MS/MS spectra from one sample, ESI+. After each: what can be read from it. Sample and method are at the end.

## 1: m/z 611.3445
73.0287: 405 <C3H5O2+> / 87.0441: 221 / 89.0598: 887 / 91.8885: 290 / 108.0809: 1675 <C7H10N+> / 126.0917: 405 <C7H12NO+> / 133.0862: 404 / 150.0915: 3525 <C9H12NO+> / 151.0949: 401 / 168.1021: 9999 <C9H14NO2+> / 169.1055: 923 / 180.1024: 832 <C10H14NO2+> / 181.1054: 204 / 233.1654: 240 / 275.1755: 1748 <C16H23N2O2+> / 276.1782: 301 / 293.1860: 4345 <C16H25N2O3+> / 294.1894: 715
Interpretation: Best ion formula, uncertain: C33H47N4O7+. Class: Tetrapyrroles and derivatives. Estimated probability 0.85. Eluted at 236 s.

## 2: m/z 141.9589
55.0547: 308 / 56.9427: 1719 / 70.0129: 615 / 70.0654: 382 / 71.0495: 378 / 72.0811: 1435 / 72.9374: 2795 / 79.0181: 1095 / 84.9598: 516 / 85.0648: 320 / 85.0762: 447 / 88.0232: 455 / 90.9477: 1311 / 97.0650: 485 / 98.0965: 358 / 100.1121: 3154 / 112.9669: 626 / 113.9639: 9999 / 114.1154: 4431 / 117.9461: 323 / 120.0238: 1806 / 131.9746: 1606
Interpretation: Likely inorganic or metal-containing ion. Estimated probability 0.80. Eluted at 237 s.

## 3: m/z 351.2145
71.0494: 250 <C4H7O+> / 81.0700: 294 <C6H9+> / 90.9766: 231 / 91.8877: 259 / 95.0856: 593 <C7H11+> / 99.0439: 231 <C5H7O2+> / 99.0807: 232 <C6H11O+> / 109.1013: 328 <C8H13+> / 111.0806: 306 <C7H11O+> / 119.0857: 339 <C9H11+> / 123.0807: 383 <C8H11O+> / 125.0962: 275 <C8H13O+> / 149.0963: 298 <C10H13O+> / 165.0915: 247 <C10H13O2+ (C8H19NaO3 lost)> / 167.0856: 399 <C13H11+ (C5H21NaO5 lost)> / 180.1021: 316 / 195.1014: 253 <C11H15O3+ (C7H17NaO2 lost)> / 287.1159: 312 / 315.1967: 230 / 333.1684: 226 / 333.2036: 502 <C18H30NaO4+ (H2O lost)> / 351.2143: 9999 <C18H32NaO5+ (precursor)>
Interpretation: Likely formula C18H32O5 ([M+Na]+, ion C18H32NaO5+). This ion alone may not settle the call. Estimated probability 0.88. Eluted at 237 s.

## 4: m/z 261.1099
69.0702: 133 / 71.0495: 726 <C4H7O+ (C9H11NaO3 lost)> / 95.0855: 214 / 99.0441: 5668 <C5H7O2+ (C8H11NaO2 lost)> / 100.0470: 117 / 109.1012: 371 <C8H13+ (C5H5NaO4 lost)> / 133.1016: 137 / 149.1328: 336 <C11H17+ (C2HNaO4 lost)> / 167.1432: 2517 / 185.1541: 247 / 227.1641: 901 / 244.1180: 144 / 261.1098: 9999 <C13H18NaO4+ (precursor)>
Interpretation: Likely formula C13H18O4 ([M+Na]+, ion C13H18NaO4+). Class: Benzene and substituted derivatives. This ion alone may not settle the call. Estimated probability 0.88. Eluted at 237 s.

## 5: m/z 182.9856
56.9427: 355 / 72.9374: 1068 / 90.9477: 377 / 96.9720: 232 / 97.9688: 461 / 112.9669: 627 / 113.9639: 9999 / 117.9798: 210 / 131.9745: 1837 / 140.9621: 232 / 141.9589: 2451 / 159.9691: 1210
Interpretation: Likely inorganic or metal-containing ion. Estimated probability 0.80. Eluted at 239 s.

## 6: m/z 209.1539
69.0704: 414 <C5H9+ (C8H12O2 lost)> / 71.0494: 971 <C4H7O+ (C9H14O lost)> / 84.9599: 620 / 87.0441: 1402 <C4H7O2+ (C9H14 lost)> / 93.0701: 547 <C7H9+ (C6H12O2 lost)> / 95.0857: 718 <C7H11+ (C6H10O2 lost)> / 99.0441: 1409 <C5H7O2+ (C8H14 lost)> / 105.0336: 5117 <C7H5O+ (C6H16O lost)> / 105.0702: 406 <C8H9+ (C5H12O2 lost)> / 107.0857: 975 <C8H11+ (C5H10O2 lost)> / 109.1015: 555 <C8H13+ (C5H8O2 lost)> / 123.0806: 1833 <C8H11O+ (C5H10O lost)> / 131.0862: 532 <C10H11+ (C3H10O2 lost)> / 133.1013: 1121 <C10H13+ (C3H8O2 lost)> / 147.1175: 439 <C11H15+ (C2H6O2 lost)> / 149.0599: 9999 / 151.1118: 1284 <C10H15O+ (C3H6O lost)> / 153.0912: 462 <C9H13O2+ (C4H8 lost)> / 175.0970: 424 / 175.1487: 399 / 192.1027: 543 / 209.1539: 729 <C13H21O2+ (precursor)>
Interpretation: Likely formula C13H20O2 ([M+H]+, ion C13H21O2+). Estimated probability 0.83. Eluted at 240 s.
Chance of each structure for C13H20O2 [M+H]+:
- 0.12 CC(=O)C=CC12OC1(C)CCCC2(C)C
- 0.06 CC1=CC(=O)CC(C)(C)C1C=CC(C)O
- 0.82 not listed

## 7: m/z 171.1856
55.0547: 403 <C4H7+ (C6H16N2 lost)> / 72.0447: 492 / 72.0810: 586 <C4H10N+ (C6H13N lost)> / 83.0857: 432 <C6H11+ (C4H12N2 lost)> / 88.9527: 583 / 89.0710: 871 / 89.9399: 270 / 93.0699: 282 / 100.1121: 9999 <C6H14N+ (C4H9N lost)> / 101.1156: 591 / 107.9505: 365 / 109.1013: 319 / 111.0806: 380 / 113.1075: 879 <C6H13N2+ (C4H10 lost)> / 122.0196: 271 / 128.1436: 779 <C8H18N+ (C2H5N lost)> / 130.9668: 1039 / 142.1468: 4336 / 143.1499: 567 / 148.9772: 986 / 150.0144: 344 / 171.1858: 886 <C10H23N2+ (precursor)>
Interpretation: Likely formula C10H22N2 ([M+H]+, ion C10H23N2+). Estimated probability 0.88. Eluted at 240 s.
Chance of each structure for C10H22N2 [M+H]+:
- 0.17 N,N,N',N'-tetraethylethene-1,2-diamine, CCN(C=CN(CC)CC)CC
- 0.83 not listed

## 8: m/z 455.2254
81.0701: 579 <C6H9+> / 89.0597: 394 <C4H9O2+> / 93.0699: 406 <C7H9+> / 95.0855: 552 <C7H11+> / 97.1013: 611 <C7H13+> / 99.0441: 364 <C5H7O2+> / 109.1014: 532 <C8H13+> / 121.1015: 448 <C9H13+> / 123.0808: 357 <C8H11O+> / 125.0964: 1407 <C8H13O+> / 127.0755: 376 <C7H11O2+> / 133.0867: 353 <C6H13O3+> / 143.1070: 623 <C8H15O2+> / 171.1019: 524 <C9H15O3+> / 183.1019: 351 <C10H15O3+> / 189.1124: 1169 <C9H17O4+> / 211.0944: 5507 <C9H16NaO4+> / 212.0978: 574 / 245.1385: 1391 <C12H21O5+> / 267.1204: 3730 <C12H20NaO5+ (C9H16O4 lost)> / 268.1240: 695 / 455.2254: 9999 <C21H36NaO9+ (precursor)>
Interpretation: Best ion formula, uncertain: C21H36NaO9+. Eluted at 241 s.

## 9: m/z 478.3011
55.0548: 979 <C4H7+> / 59.0496: 9999 <C3H7O+> / 81.0337: 697 <C5H5O+> / 81.0700: 767 <C6H9+> / 83.0493: 1313 <C5H7O+> / 83.0856: 646 <C6H11+> / 89.0598: 1168 <C4H9O2+> / 95.0856: 1139 <C7H11+> / 97.0651: 843 <C6H9O+> / 101.0599: 703 <C5H9O2+> / 107.0855: 1238 <C8H11+> / 109.1012: 830 <C8H13+> / 121.1013: 707 <C9H13+> / 125.0470: 720 / 125.0965: 1404 <C8H13O+> / 137.0964: 789 <C9H13O+> / 145.1012: 625 <C11H13+> / 227.1277: 951 <C12H19O4+> / 245.1393: 641 <C12H21O5+> / 287.2005: 784 / 426.2759: 699 / 427.2849: 853
Interpretation: Likely formula C23H40O9 ([M+NH4]+, ion C23H44NO9+). A better scan would help confirm this. Estimated probability 0.81. Eluted at 241 s.

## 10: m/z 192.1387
58.0656: 707 <C3H8N+ (C9H10O lost)> / 87.0442: 1078 / 93.0700: 1284 <C7H9+ (C5H9NO lost)> / 95.0856: 727 <C7H11+ (C5H7NO lost)> / 100.0244: 758 / 100.0758: 900 <C5H10NO+ (C7H8 lost)> / 105.0702: 924 <C8H9+ (C4H9NO lost)> / 107.0857: 665 <C8H11+ (C4H7NO lost)> / 107.9600: 890 / 109.0286: 780 / 110.0088: 1161 / 119.0494: 7299 <C8H7O+ (C4H11N lost)> / 119.0858: 1066 <C9H11+ (C3H7NO lost)> / 120.0528: 743 / 122.0966: 1317 <C8H12N+ (C4H6O lost)> / 128.0195: 6210 / 133.1017: 1909 <C10H13+ (C2H5NO lost)> / 135.0444: 1355 / 135.1172: 1648 <C10H15+ (C2H3NO lost)> / 174.1281: 1683 <C12H16N+ (H2O lost)> / 175.1485: 971 / 192.1388: 9999 <C12H18NO+ (precursor)>
Interpretation: Likely formula C12H17NO ([M+H]+, ion C12H18NO+). Estimated probability 0.73. Eluted at 241 s.
Chance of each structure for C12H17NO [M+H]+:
- 0.28 DEET, CCN(CC)C(=O)c1cccc(C)c1
- 0.08 N,N-diethyl-4-methylbenzamide, CCN(CC)C(=O)c1ccc(C)cc1
- 0.64 not listed

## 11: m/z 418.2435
67.0546: 776 <C5H7+> / 71.0858: 537 <C5H11+> / 74.0968: 576 / 81.0336: 707 <C5H5O+> / 81.0701: 943 <C6H9+> / 89.0598: 587 <C4H9O2+> / 95.0492: 574 <C6H7O+> / 95.0855: 1556 <C7H11+> / 97.1013: 731 <C7H13+> / 107.0857: 2020 <C8H11+> / 125.0966: 883 <C8H13O+> / 133.1013: 555 <C10H13+> / 135.0809: 692 <C9H11O+> / 153.0913: 572 <C9H13O2+> / 166.0867: 593 <C9H12NO2+> / 167.1069: 9999 <C10H15O2+> / 168.1106: 1075 / 189.1125: 1207 <C9H17O4+> / 213.1125: 1053 <C11H17O4+> / 227.1279: 1477 <C12H19O4+ (C8H17NO4 lost)> / 245.1382: 929 <C12H21O5+ (C8H15NO3 lost)> / 385.2218: 984
Interpretation: Likely formula C20H32O8 ([M+NH4]+, ion C20H36NO8+). Estimated probability 0.72. Eluted at 242 s.

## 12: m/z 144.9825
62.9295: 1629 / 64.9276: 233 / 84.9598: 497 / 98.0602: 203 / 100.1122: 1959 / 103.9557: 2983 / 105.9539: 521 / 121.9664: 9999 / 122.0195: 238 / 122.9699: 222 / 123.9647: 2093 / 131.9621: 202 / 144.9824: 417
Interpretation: Likely inorganic or metal-containing ion. Estimated probability 0.80. Eluted at 242 s.

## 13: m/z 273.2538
55.0548: 758 <C4H7+> / 67.0546: 765 <C5H7+> / 69.0703: 1122 <C5H9+> / 81.0701: 1787 <C6H9+ (C9H24N2O2 lost)> / 83.0856: 1332 <C6H11+ (C9H22N2O2 lost)> / 93.0700: 874 <C7H9+ (C8H24N2O2 lost)> / 95.0856: 4336 <C7H11+ (C8H22N2O2 lost)> / 97.0649: 737 <C6H9O+ (C9H24N2O lost)> / 97.1013: 1700 <C7H13+ (C8H20N2O2 lost)> / 99.0805: 608 <C6H11O+ (C9H22N2O lost)> / 109.1014: 2534 <C8H13+ (C7H20N2O2 lost)> / 119.0857: 1006 <C9H11+ (C6H22N2O2 lost)> / 121.1015: 826 <C9H13+ (C6H20N2O2 lost)> / 123.0808: 659 <C8H11O+ (C7H22N2O lost)> / 133.1016: 960 <C10H13+ (C5H20N2O2 lost)> / 149.1327: 774 <C11H17+ (C4H16N2O2 lost)> / 175.1484: 5014 / 176.1515: 615 / 193.1592: 3850 / 211.1695: 2092 / 228.1959: 9999 <C13H26NO2+ (C2H7N lost)> / 229.1999: 1274
Interpretation: Best ion formula, uncertain: C15H33N2O2+. This spectrum alone may not be enough to confirm it. Estimated probability 0.55. Eluted at 245 s.

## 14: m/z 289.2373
55.0547: 3608 <C4H7+> / 69.0702: 9267 <C5H9+> / 81.0700: 6596 <C6H9+> / 83.0857: 6972 <C6H11+> / 93.0699: 3169 <C7H9+ (C9H24O4 lost)> / 95.0856: 5253 <C7H11+ (C9H22O4 lost)> / 97.1012: 9999 <C7H13+ (C9H20O4 lost)> / 107.0856: 2790 <C8H11+ (C8H22O4 lost)> / 109.1013: 3723 <C8H13+ (C8H20O4 lost)> / 111.0805: 2536 <C7H11O+ (C9H22O3 lost)> / 111.1170: 5385 <C8H15+ (C8H18O4 lost)> / 119.0858: 2893 <C9H11+ (C7H22O4 lost)> / 121.1013: 3967 <C9H13+ (C7H20O4 lost)> / 123.1171: 2162 <C9H15+ (C7H18O4 lost)> / 133.1015: 4021 <C10H13+ (C6H20O4 lost)> / 135.1171: 3242 <C10H15+ (C6H18O4 lost)> / 139.1121: 2829 <C9H15O+ (C7H18O3 lost)> / 147.1172: 4167 <C11H15+ (C5H18O4 lost)> / 161.1325: 2820 / 217.1951: 8695 <C16H25+ (H8O4 lost)> / 218.1982: 2301 / 235.2058: 8412 <C16H27O+ (3 H2O lost)>
Interpretation: Likely formula C16H32O4 ([M+H]+, ion C16H33O4+). Class: Fatty Acyls. Estimated probability 0.99. Eluted at 245 s.
Chance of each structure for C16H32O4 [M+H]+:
- 0.13 10,16-dihydroxyhexadecanoic acid, O=C(O)CCCCCCCCC(O)CCCCCCO
- 0.05 9,16-dihydroxy-palmitic acid, O=C(O)CCCCCCCC(O)CCCCCCCO
- 0.03 11,16-dihydroxyhexadecanoic acid, O=C(O)CCCCCCCCCC(O)CCCCCO
- 0.79 not listed

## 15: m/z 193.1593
58.0656: 1302 / 67.0546: 2269 <C5H7+ (C8H14O lost)> / 81.0335: 1210 <C5H5O+ (C8H16 lost)> / 81.0701: 2445 <C6H9+ (C7H12O lost)> / 87.0441: 1810 / 89.0597: 9999 / 91.0543: 1650 <C7H7+ (C6H14O lost)> / 93.0700: 1771 <C7H9+ (C6H12O lost)> / 95.0856: 2905 <C7H11+ (C6H10O lost)> / 105.0701: 1282 <C8H9+ (C5H12O lost)> / 107.0855: 1330 <C8H11+ (C5H10O lost)> / 107.9600: 1706 / 119.0856: 2510 <C9H11+ (C4H10O lost)> / 133.0862: 2605 / 133.1014: 2810 <C10H13+ (C3H8O lost)> / 135.0442: 3442 / 135.1171: 1352 <C10H15+ (C3H6O lost)> / 147.1171: 1372 <C11H15+ (C2H6O lost)> / 149.0601: 1185 / 149.1328: 1377 <C11H17+ (C2H4O lost)> / 175.1484: 2573 <C13H19+ (H2O lost)> / 193.1591: 4011 <C13H21O+ (precursor)>
Interpretation: Composition C13H21O+; not identified further. A better scan would help confirm this. Estimated probability 0.95. Eluted at 246 s.

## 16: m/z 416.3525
70.0654: 428 <C4H8N+> / 81.0700: 234 <C6H9+> / 89.0598: 258 / 93.0699: 366 <C7H9+> / 95.0855: 350 <C7H11+> / 99.0441: 852 <C5H7O2+> / 101.0598: 355 <C5H9O2+> / 107.0856: 347 <C8H11+> / 109.0650: 238 <C7H9O+> / 123.0807: 240 <C8H11O+> / 124.1123: 219 <C8H14N+> / 125.0964: 234 <C8H13O+> / 126.1280: 348 <C8H16N+> / 133.1016: 219 <C10H13+> / 135.1170: 215 <C10H15+> / 147.1171: 336 <C11H15+> / 161.1325: 1092 <C12H17+> / 255.2108: 884 <C19H27+ (C8H19NO2 lost)> / 273.2212: 909 <C19H29O+ (C8H17NO lost)> / 274.2246: 223 / 398.3424: 979 <C27H44NO+ (H2O lost)> / 416.3524: 9999 <C27H46NO2+ (precursor)>
Interpretation: Likely Tomatidine, CC1CCC2(NC1)OC1CC3C4CCC5CC(O)CCC5(C)C4CCC3(C)C1C2C (C27H45NO2, [M+H]+). Class: Steroids and steroid derivatives. Estimated probability 0.77. Eluted at 247 s.
Chance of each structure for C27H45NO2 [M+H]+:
- 0.77 Tomatidine, CC1CCC2(NC1)OC1CC3C4CCC5CC(O)CCC5(C)C4CCC3(C)C1C2C
- 0.23 not listed

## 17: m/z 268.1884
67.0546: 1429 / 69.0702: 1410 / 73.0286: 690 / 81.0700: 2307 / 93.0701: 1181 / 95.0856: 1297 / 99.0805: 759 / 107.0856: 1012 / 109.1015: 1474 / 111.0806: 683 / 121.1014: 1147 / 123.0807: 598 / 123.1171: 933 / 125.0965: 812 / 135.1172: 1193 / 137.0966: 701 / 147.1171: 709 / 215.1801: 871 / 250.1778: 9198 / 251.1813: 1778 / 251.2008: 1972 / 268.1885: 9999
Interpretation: Neutral losses: H2O to 250.1778. By mass alone: 99.0805 C6H11O+, 73.0286 C3H5O2+, 69.0702 C5H9+, 67.0546 C5H7+. Formula candidates: C13H27NNaO3+ (score 0.37, explains 84%). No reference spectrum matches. Eluted at 248 s.

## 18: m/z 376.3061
67.0546: 5087 <C5H7+> / 81.0700: 7616 <C6H9+> / 93.0700: 1889 <C7H9+> / 95.0856: 9999 <C7H11+> / 107.0856: 2949 <C8H11+> / 109.1013: 4624 <C8H13+> / 119.0857: 1789 <C9H11+> / 121.1014: 1817 <C9H13+> / 123.0807: 3183 <C8H11O+> / 125.0965: 1900 <C8H13O+> / 133.1016: 1400 <C10H13+> / 137.1329: 1394 <C10H17+> / 155.1069: 3005 <C9H15O2+> / 163.1115: 1449 <C11H15O+> / 167.1067: 3571 <C10H15O2+> / 173.1175: 2013 <C9H17O3+> / 173.1327: 1874 <C13H17+> / 191.1073: 1584 <C12H15O2+ (C8H27NO3 lost)> / 195.1020: 1913 <C11H15O3+ (C9H27NO2 lost)> / 215.1280: 1770 / 227.1279: 2925 / 279.2319: 4924 <C18H31O2+ (C2H11NO3 lost)>
Interpretation: Likely formula C20H38O5 ([M+NH4]+, ion C20H42NO5+). Estimated probability 0.76. Eluted at 249 s.

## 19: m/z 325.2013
67.0546: 4868 <C5H7+> / 69.0702: 3095 <C5H9+> / 71.0859: 4272 <C5H11+> / 81.0701: 5537 <C6H9+> / 83.0857: 3879 <C6H11+> / 89.0598: 3442 / 93.0700: 4304 <C7H9+> / 95.0855: 5327 <C7H11+> / 99.0805: 3610 <C6H11O+> / 107.0857: 9999 <C8H11+> / 109.1014: 6528 <C8H13+> / 121.1014: 2986 <C9H13+> / 123.0804: 2837 <C8H11O+> / 125.0965: 3396 <C8H13O+> / 137.0967: 2844 <C9H13O+ (C9H16O4 lost)> / 139.1121: 5151 <C9H15O+ (C9H14O4 lost)> / 151.1119: 3623 <C10H15O+ (C8H14O4 lost)> / 155.1069: 5156 <C9H15O2+ (C9H14O3 lost)> / 157.1225: 9018 <C9H17O2+ (C9H12O3 lost)> / 167.1068: 7636 <C10H15O2+ (C8H14O3 lost)> / 173.1176: 3691 <C9H17O3+ (C9H12O2 lost)> / 293.2113: 8969
Interpretation: Best ion formula, uncertain: C18H29O5+. Estimated probability 0.59. Eluted at 249 s.
Chance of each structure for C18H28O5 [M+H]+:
- 0.14 Hymeglusin, CC(=CC(=O)O)C=C(C)CC(C)CCCCC1OC(=O)C1CO
- 0.86 not listed

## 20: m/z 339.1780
57.0704: 206 <C4H9+> / 81.0700: 340 <C6H9+> / 93.0699: 358 <C7H9+> / 95.0855: 397 <C7H11+> / 97.0647: 203 <C6H9O+> / 99.0442: 261 <C5H7O2+> / 99.0805: 273 <C6H11O+> / 103.0390: 200 <C4H7O3+> / 107.0856: 200 <C8H11+> / 109.0648: 198 <C7H9O+> / 111.0805: 233 <C7H11O+> / 123.0805: 344 <C8H11O+> / 133.1012: 234 <C10H13+> / 135.0808: 271 <C9H11O+> / 163.0521: 472 / 168.1385: 444 / 180.1383: 396 / 181.0629: 1144 / 287.1641: 234 / 295.2277: 213 / 305.1738: 276 / 339.1779: 9999 <C16H28NaO6+ (precursor)>
Interpretation: Likely formula C16H28O6 ([M+Na]+, ion C16H28NaO6+). This ion alone may not settle the call. Estimated probability 0.86. Eluted at 250 s.

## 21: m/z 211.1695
55.0548: 1410 <C4H7+ (C9H16O2 lost)> / 67.0546: 1865 <C5H7+ (C8H16O2 lost)> / 69.0702: 1410 <C5H9+ (C8H14O2 lost)> / 81.0700: 2326 <C6H9+ (C7H14O2 lost)> / 83.0857: 2080 <C6H11+ (C7H12O2 lost)> / 89.0598: 713 / 93.0699: 1129 <C7H9+ (C6H14O2 lost)> / 95.0856: 4428 <C7H11+ (C6H12O2 lost)> / 97.1012: 1126 <C7H13+ (C6H10O2 lost)> / 105.0337: 6196 / 105.0701: 774 <C8H9+ (C5H14O2 lost)> / 107.0857: 918 <C8H11+ (C5H12O2 lost)> / 109.1013: 2446 <C8H13+ (C5H10O2 lost)> / 119.0858: 1472 / 133.1015: 1642 <C10H13+ (C3H10O2 lost)> / 135.1170: 710 <C10H15+ (C3H8O2 lost)> / 147.1169: 890 <C11H15+ (C2H8O2 lost)> / 149.0599: 9999 / 149.1327: 1057 <C11H17+ (C2H6O2 lost)> / 150.0634: 906 / 175.1484: 2614 <C13H19+ (2 H2O lost)> / 193.1590: 1084 <C13H21O+ (H2O lost)>
Interpretation: Likely formula C13H22O2 ([M+H]+, ion C13H23O2+). Estimated probability 0.84. Eluted at 251 s.

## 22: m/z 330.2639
57.0704: 2005 <C4H9+> / 67.0546: 2751 <C5H7+> / 69.0702: 1931 <C5H9+> / 79.0544: 2108 <C6H7+> / 81.0701: 4770 <C6H9+> / 93.0700: 3584 <C7H9+> / 95.0856: 4995 <C7H11+> / 107.0857: 2236 <C8H11+> / 109.1013: 3191 <C8H13+> / 121.1014: 4223 <C9H13+> / 125.0964: 2462 <C8H13O+> / 132.0549: 1916 / 135.1172: 2617 <C10H15+ (C8H21NO4 lost)> / 149.0600: 5312 <C9H9O2+ (C9H27NO2 lost)> / 149.0959: 2705 <C10H13O+ (C8H23NO3 lost)> / 149.1328: 2932 <C11H17+ (C7H19NO4 lost)> / 155.1069: 1981 <C9H15O2+ (C9H21NO2 lost)> / 259.1691: 5761 / 277.1801: 6982 / 277.2164: 9999 <C18H29O2+ (2 H2O + NH3 lost)> / 295.1909: 3508 / 295.2269: 2561 <C18H31O3+ (H2O + NH3 lost)>
Interpretation: Likely formula C18H32O4 ([M+NH4]+, ion C18H36NO4+). Estimated probability 0.78. Eluted at 252 s.

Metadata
Sample origin: Homo sapiens
Acquired on: Q Exactive
Study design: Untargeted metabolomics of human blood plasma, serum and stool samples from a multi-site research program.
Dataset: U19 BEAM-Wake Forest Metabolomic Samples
